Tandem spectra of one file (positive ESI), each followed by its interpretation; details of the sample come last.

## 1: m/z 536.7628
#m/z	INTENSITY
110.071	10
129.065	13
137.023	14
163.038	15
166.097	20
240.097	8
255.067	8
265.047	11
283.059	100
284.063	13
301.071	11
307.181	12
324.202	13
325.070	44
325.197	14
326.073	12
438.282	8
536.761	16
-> Low-mass fragments fit 110.071 C5H8N3+. It comes off at 3.0 min.

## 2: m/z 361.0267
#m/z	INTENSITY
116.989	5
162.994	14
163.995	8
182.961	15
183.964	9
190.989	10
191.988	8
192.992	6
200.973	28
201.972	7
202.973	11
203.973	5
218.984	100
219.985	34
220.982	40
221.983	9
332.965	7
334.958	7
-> Likely inorganic or metal-containing ion. (p = 0.80). It comes off at 0.2 min.

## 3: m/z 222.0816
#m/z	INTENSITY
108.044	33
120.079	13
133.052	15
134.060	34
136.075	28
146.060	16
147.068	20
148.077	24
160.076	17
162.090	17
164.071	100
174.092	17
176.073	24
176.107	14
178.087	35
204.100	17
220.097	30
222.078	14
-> Not annotated. It comes off at 0.5 min.

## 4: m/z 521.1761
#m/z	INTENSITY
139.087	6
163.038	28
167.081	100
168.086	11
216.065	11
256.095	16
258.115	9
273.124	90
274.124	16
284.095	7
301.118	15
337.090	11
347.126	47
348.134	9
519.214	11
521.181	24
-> Low-mass fragments fit 139.087 C7H11N2O+. Formula candidates: C24H29N2O11+ (score 0.50, explains 89%). It comes off at 1.0 min.

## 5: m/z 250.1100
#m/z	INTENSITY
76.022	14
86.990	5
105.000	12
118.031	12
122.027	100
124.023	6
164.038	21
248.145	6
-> C10H20NO4S+; most likely C10H19NO4S as [M+H]+. No structure assigned. This scan alone may not settle the call. (p = 0.90). It comes off at 1.8 min.
Candidates for C10H19NO4S [M+H]+, with the chance of each: N-acetylfelinine*, CC(=O)NC(CSC(C)(C)CCO)C(=O)O (0.15) | CC(=O)NC(CSCCC(C)(C)O)C(=O)O (0.03) | not listed (0.82)
Assigned peaks: 76.022 = C2H6NS+ | 86.990 = C3H3OS+ | 105.000 = C3H5O2S+ | 118.031 = C4H8NOS+ | 122.027 = C3H8NO2S+

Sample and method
Source given for the study: food metagenome
Instrument: maXis
Method: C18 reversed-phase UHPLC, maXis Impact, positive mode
Extract: ethanol
Material: coffee
Dataset: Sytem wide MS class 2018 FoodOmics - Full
